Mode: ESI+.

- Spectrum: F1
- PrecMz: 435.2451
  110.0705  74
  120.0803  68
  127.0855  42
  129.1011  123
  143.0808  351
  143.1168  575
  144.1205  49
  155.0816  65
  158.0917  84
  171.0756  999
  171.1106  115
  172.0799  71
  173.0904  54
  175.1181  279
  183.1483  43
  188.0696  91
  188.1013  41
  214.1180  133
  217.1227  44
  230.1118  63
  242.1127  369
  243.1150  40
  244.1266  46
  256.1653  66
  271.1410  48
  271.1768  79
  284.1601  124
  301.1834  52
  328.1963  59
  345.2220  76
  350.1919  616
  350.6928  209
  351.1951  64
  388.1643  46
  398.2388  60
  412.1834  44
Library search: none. Formula: undetermined. Low-mass fragments fit 171.0756 C7H11N2O3+, 143.0808 C6H11N2O2+, 120.0803 C8H10N+, 110.0705 C5H8N3+. tR 3.9 min.

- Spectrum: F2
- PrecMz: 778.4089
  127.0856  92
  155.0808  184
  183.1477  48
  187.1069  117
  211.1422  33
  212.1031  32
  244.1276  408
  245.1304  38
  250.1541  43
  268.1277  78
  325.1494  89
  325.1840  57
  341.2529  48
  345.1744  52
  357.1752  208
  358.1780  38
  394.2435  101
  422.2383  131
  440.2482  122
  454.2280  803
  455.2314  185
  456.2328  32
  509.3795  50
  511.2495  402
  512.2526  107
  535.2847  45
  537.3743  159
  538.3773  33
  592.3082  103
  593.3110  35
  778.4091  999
Ion C35H56N9O11+, likely [M+H]+ of C35H55N9O11; structure open. tR 4.0 min.
Peak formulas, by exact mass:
  778.4091 = C35H56N9O11+ precursor
  341.2529 = C17H33N4O3+
  268.1277 = C12H18N3O4+
  250.1541 = C13H20N3O2+
  244.1276 = C10H18N3O4+
  212.1031 = C9H14N3O3+
  187.1069 = C8H15N2O3+
  183.1477 = C10H19N2O+
  155.0808 = C7H11N2O2+
  127.0856 = C6H11N2O+
Structure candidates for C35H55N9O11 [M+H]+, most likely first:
  CC(C)CC(NC(=O)C1CCCN1C(=O)CN)C(=O)NCC(=O)N1CCCC1C(=O)N1CC(O)CC1C(=O)NCC(=O)N1CCCC1C(=O)NC(C)C(=O)O (in silico) 11%
  other 89%

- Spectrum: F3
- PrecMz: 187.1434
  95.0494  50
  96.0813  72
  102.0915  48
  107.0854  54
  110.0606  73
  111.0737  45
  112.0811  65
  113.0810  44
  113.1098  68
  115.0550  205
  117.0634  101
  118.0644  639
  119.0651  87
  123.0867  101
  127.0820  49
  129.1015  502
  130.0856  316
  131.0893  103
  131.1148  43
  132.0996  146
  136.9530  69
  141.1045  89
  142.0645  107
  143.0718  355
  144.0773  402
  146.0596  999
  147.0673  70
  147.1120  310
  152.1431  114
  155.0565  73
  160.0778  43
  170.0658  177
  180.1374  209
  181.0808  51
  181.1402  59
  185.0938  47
Ion formula C9H19N2O2+; adduct and structure open. This scan alone may not settle the call. Much of the strong signal is not assigned to this ion. tR 3.9 min.

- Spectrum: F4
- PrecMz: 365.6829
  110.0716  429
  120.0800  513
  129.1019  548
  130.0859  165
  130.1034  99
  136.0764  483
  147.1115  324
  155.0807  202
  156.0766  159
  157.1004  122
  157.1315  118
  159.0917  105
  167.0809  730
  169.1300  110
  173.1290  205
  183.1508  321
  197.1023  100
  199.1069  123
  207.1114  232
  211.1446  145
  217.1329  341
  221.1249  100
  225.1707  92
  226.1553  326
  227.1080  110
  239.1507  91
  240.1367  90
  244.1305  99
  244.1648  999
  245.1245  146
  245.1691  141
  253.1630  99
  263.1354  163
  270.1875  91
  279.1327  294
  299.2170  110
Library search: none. Formula: undetermined. Low-mass fragments fit 157.1004 C12H13+, 147.1115 C6H15N2O2+, 120.0800 C8H10N+. Possible markers: 120.0800 (phenylalanine immonium). tR 4.1 min.

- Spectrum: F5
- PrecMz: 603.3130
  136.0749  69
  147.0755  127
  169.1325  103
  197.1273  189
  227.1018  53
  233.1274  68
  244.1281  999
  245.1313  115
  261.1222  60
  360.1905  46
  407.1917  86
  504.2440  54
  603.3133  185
Likely CC(C)C(N)C(=O)N1CCCC1C(=O)NC(Cc1ccc(O)cc1)C(=O)N1CCCC1C(=O)NC(CCC(N)=O)C(=O)O or a close isomer (C29H42N6O8, [M+H]+). Likely class: Polypeptides. tR 3.9 min.
Peak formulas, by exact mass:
  603.3133 = C29H43N6O8+ precursor
  504.2440 = C24H34N5O7+ (loss of C5H9NO)
  407.1917 = C19H27N4O6+ (loss of C10H16N2O2)
  360.1905 = C19H26N3O4+
  261.1222 = C14H17N2O3+
  244.1281 = C10H18N3O4+
  233.1274 = C13H17N2O2+
  197.1273 = C10H17N2O2+
  169.1325 = C9H17N2O+
  147.0755 = C5H11N2O3+
  136.0749 = C8H10NO+
Structure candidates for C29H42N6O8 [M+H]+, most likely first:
  CC(C)C(N)C(=O)N1CCCC1C(=O)NC(Cc1ccc(O)cc1)C(=O)N1CCCC1C(=O)NC(CCC(N)=O)C(=O)O 78%
  other 22%

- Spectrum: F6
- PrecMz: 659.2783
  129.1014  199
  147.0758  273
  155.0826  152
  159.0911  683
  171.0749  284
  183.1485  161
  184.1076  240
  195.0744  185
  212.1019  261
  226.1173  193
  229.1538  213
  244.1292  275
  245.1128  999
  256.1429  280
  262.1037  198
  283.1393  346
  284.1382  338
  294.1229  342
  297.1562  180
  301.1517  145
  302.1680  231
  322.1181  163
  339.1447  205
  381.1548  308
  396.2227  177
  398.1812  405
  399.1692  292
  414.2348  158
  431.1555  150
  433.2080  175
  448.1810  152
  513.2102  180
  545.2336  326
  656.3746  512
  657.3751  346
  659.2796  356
Likely NC(=O)CCC(NC(=O)C(CC(=O)O)NC(=O)C(Cc1c[nH]c2ccccc12)NC(=O)C1CCCN1C(=O)C(N)CC(N)=O)C(=O)O or a close isomer (C29H38N8O10, [M+H]+). Likely class: Polypeptides. tR 4.2 min.
Peak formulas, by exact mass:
  659.2796 = C29H39N8O10+ precursor
  545.2336 = C25H33N6O8+ (loss of C4H6N2O2)
  448.1810 = C20H26N5O7+
  431.1555 = C20H23N4O7+
  301.1517 = C13H17N8O+
  294.1229 = C17H16N3O2+
  284.1382 = C16H18N3O2+
  256.1429 = C15H18N3O+
  229.1538 = C11H21N2O3+
  226.1173 = C10H16N3O3+
  212.1019 = C9H14N3O3+
  195.0744 = C7H9N5O2+•
  184.1076 = C8H14N3O2+
  183.1485 = C10H19N2O+
  159.0911 = C10H11N2+
  147.0758 = C5H11N2O3+
  129.1014 = C6H13N2O+
Structure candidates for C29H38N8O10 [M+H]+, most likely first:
  NC(=O)CCC(NC(=O)C(CC(=O)O)NC(=O)C(Cc1c[nH]c2ccccc12)NC(=O)C1CCCN1C(=O)C(N)CC(N)=O)C(=O)O 75%
  other 25%

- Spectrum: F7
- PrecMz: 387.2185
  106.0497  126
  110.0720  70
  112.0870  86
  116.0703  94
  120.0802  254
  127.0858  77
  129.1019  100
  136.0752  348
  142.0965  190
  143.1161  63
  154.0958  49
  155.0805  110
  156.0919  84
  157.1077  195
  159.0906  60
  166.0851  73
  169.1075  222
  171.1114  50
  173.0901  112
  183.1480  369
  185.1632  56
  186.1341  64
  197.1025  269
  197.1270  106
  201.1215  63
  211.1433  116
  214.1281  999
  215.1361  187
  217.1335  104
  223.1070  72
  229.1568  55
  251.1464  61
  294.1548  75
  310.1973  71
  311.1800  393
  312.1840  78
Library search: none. Formula: undetermined. Low-mass fragments fit 169.1075 C7H13N4O+, 159.0906 C10H11N2+, 142.0965 C6H12N3O+, 120.0802 C8H10N+, 116.0703 C5H10NO2+, 106.0497 C3H8NO3+. Possible markers: 120.0802 (phenylalanine immonium). tR 4.3 min.

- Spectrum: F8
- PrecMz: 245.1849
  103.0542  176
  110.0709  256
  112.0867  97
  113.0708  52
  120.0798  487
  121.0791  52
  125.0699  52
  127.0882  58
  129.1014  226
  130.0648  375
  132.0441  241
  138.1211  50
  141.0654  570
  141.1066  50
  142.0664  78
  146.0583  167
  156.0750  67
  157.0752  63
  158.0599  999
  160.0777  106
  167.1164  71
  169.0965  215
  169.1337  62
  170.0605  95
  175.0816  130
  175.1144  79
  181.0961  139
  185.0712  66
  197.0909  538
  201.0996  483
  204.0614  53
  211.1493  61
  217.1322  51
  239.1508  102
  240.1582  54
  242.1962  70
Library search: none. Formula: undetermined. Low-mass fragments fit 169.1337 C9H17N2O+, 113.0708 C5H9N2O+. tR 3.9 min.

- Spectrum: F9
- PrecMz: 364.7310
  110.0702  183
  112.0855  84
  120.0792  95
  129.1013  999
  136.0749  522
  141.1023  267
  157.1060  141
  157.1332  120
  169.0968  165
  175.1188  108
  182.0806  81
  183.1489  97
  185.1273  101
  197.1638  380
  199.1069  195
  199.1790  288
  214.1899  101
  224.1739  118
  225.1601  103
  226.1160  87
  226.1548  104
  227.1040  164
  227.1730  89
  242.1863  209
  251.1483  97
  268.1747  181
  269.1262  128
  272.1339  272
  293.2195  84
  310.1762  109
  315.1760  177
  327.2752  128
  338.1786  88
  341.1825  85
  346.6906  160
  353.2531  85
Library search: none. Formula: undetermined. Low-mass fragments fit 157.1332 C8H17N2O+, 141.1023 C7H13N2O+, 110.0702 C5H8N3+. Possible markers: 110.0702 (histidine immonium). tR 3.8 min.

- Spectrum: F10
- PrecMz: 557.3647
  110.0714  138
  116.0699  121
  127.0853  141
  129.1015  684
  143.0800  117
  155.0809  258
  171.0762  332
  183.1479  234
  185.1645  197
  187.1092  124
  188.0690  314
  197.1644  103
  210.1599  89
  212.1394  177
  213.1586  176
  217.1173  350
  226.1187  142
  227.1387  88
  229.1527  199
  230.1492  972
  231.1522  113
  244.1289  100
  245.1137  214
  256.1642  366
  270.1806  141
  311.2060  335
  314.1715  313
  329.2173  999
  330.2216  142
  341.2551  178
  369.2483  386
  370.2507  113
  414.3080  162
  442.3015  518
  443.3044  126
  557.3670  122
[M+H]+ of C26H48N6O7; a weak lead is CCC(C)C(NC(=O)C(NC(=O)C(CCCCN)NC(=O)C(N)C(C)O)C(C)C)C(=O)N1CCCC1C(=O)O or something close to it. tR 3.8 min.
Peak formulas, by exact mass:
  557.3670 = C26H49N6O7+ precursor
  442.3015 = C21H40N5O5+ (loss of C5H9NO2)
  369.2483 = C18H33N4O4+ (loss of C8H16N2O3)
  329.2173 = C15H29N4O4+
  270.1806 = C13H24N3O3+
  256.1642 = C12H22N3O3+
  244.1289 = C10H18N3O4+
  230.1492 = C10H20N3O3+
  227.1387 = C11H19N2O3+
  226.1187 = C10H16N3O3+
  217.1173 = C9H17N2O4+
  213.1586 = C11H21N2O2+
  212.1394 = C10H18N3O2+
  210.1599 = C11H20N3O+
  197.1644 = C11H21N2O+
  187.1092 = C11H13N3+•
  185.1645 = C10H21N2O+
  183.1479 = C10H19N2O+
  171.0762 = C7H11N2O3+
  155.0809 = C7H11N2O2+
  129.1015 = C6H13N2O+
  127.0853 = C6H11N2O+
  116.0699 = C5H10NO2+
  110.0714 = C5H8N3+
Structure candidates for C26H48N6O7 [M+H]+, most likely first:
  CCC(C)C(NC(=O)C(NC(=O)C(CCCCN)NC(=O)C(N)C(C)O)C(C)C)C(=O)N1CCCC1C(=O)O 37%
  other 63%

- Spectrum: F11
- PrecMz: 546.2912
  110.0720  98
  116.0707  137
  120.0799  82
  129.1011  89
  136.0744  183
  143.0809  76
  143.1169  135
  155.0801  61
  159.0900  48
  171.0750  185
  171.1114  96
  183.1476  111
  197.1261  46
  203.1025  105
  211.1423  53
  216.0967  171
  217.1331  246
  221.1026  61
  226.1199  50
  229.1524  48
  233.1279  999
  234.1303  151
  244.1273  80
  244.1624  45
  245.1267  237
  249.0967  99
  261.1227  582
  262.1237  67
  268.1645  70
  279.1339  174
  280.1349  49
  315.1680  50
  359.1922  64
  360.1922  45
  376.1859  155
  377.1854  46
[M+H]+ of C27H39N5O7; a weak lead is CC(N)C(=O)NC(C(=O)N1CCCC1C(=O)NC(Cc1ccc(O)cc1)C(=O)N1CCCC1C(=O)O)C(C)C or something close to it. Likely class: Polypeptides. tR 4.2 min.
Peak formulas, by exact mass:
  376.1859 = C19H26N3O5+ (loss of C8H14N2O2)
  359.1922 = C15H27N4O6+ (loss of C12H13NO)
  279.1339 = C14H19N2O4+
  268.1645 = C13H22N3O3+
  261.1227 = C14H17N2O3+
  245.1267 = C14H17N2O2+
  244.1273 = C10H18N3O4+
  233.1279 = C13H17N2O2+
  217.1331 = C13H17N2O+
  216.0967 = C8H14N3O4+
  203.1025 = C8H15N2O4+
  171.1114 = C8H15N2O2+
  171.0750 = C7H11N2O3+
  155.0801 = C7H11N2O2+
  143.1169 = C7H15N2O+
  143.0809 = C6H11N2O2+
  136.0744 = C8H10NO+
  129.1011 = C6H13N2O+
  120.0799 = C8H10N+
  116.0707 = C5H10NO2+

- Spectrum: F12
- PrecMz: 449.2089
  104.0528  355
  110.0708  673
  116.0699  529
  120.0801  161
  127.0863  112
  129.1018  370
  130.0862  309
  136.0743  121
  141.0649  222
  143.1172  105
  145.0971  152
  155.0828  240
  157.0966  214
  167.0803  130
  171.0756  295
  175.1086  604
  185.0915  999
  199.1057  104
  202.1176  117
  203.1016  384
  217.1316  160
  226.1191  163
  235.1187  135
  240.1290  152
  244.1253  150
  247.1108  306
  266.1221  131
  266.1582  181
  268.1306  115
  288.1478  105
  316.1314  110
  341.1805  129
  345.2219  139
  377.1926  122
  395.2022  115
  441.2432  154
[M+H]+ of C18H32N4O7S; a weak lead is CSCCC(NC(=O)C(NC(=O)C(N)C(C)O)C(C)O)C(=O)N1CCCC1C(=O)O or something close to it. tR 3.8 min.
Peak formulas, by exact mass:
  341.1805 = C15H25N4O5+ (loss of C3H8O2S)
  316.1314 = C13H22N3O4S+ (loss of C5H11NO3)
  266.1582 = C11H24NO6+ (loss of C7H9N3OS)
  266.1221 = C10H20NO7+ (loss of C8H13N3S)
  247.1108 = C10H19N2O3S+
  240.1290 = C12H20N2OS+•
  235.1187 = C11H15N4O2+
  217.1316 = C13H17N2O+
  203.1016 = C8H15N2O4+
  202.1176 = C8H16N3O3+
  185.0915 = C8H13N2O3+
  171.0756 = C7H11N2O3+
  167.0803 = C8H11N2O2+
  157.0966 = C7H13N2O2+
  145.0971 = C6H13N2O2+
  143.1172 = C7H15N2O+
  141.0649 = C6H9N2O2+
  136.0743 = C8H10NO+
  130.0862 = C6H12NO2+
  129.1018 = C6H13N2O+
  127.0863 = C6H11N2O+
  120.0801 = C8H10N+
  116.0699 = C5H10NO2+
  110.0708 = C5H8N3+
  104.0528 = C4H10NS+
Structure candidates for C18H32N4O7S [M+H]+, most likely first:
  CSCCC(NC(=O)C(NC(=O)C(N)C(C)O)C(C)O)C(=O)N1CCCC1C(=O)O 62%
  other 38%

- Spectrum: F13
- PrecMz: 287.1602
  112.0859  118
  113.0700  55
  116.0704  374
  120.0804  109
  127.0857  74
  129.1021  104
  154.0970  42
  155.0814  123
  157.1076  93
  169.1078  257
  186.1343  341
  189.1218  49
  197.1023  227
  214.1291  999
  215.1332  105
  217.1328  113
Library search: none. Formula: undetermined. Low-mass fragments fit 157.1076 C6H13N4O+, 129.1021 C6H13N2O+, 120.0804 C8H10N+, 116.0704 C5H10NO2+, 113.0700 C5H9N2O+, 112.0859 C5H10N3+. tR 4.1 min.

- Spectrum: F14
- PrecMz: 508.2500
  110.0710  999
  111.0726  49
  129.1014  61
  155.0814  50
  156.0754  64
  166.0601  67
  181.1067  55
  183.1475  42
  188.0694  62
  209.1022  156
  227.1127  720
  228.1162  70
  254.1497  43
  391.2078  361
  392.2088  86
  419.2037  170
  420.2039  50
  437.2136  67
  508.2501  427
Ion C22H34N7O7+, likely [M+H]+ of C22H33N7O7; structure open. tR 3.9 min.
Peak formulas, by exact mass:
  508.2501 = C22H34N7O7+ precursor
  437.2136 = C19H29N6O6+ (loss of C3H5NO)
  419.2037 = C19H27N6O5+ (loss of C3H7NO2)
  391.2078 = C18H27N6O4+ (loss of C4H7NO3)
  254.1497 = C12H20N3O3+
  188.0694 = C11H10NO2+
  166.0601 = C7H8N3O2+
  156.0754 = C6H10N3O2+
  155.0814 = C7H11N2O2+
  129.1014 = C6H13N2O+
  110.0710 = C5H8N3+

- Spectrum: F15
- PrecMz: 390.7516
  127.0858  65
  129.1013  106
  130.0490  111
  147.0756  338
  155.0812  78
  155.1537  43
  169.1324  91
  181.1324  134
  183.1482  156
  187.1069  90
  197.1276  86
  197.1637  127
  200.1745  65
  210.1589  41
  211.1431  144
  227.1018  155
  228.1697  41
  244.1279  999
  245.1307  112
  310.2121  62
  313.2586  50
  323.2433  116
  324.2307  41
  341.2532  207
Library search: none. Formula: undetermined. Low-mass fragments fit 147.0756 C5H11N2O3+, 130.0490 C5H8NO3+. tR 4.0 min.

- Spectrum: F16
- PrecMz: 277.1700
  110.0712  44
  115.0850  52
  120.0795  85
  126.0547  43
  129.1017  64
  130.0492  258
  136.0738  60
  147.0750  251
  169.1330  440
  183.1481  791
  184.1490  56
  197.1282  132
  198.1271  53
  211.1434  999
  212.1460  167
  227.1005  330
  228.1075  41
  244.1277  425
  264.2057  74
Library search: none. Formula: undetermined. tR 4.1 min.

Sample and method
MS platform: maXis
Method: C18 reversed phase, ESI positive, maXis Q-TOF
Run type: medium control
Medium: BHI liquid medium
Data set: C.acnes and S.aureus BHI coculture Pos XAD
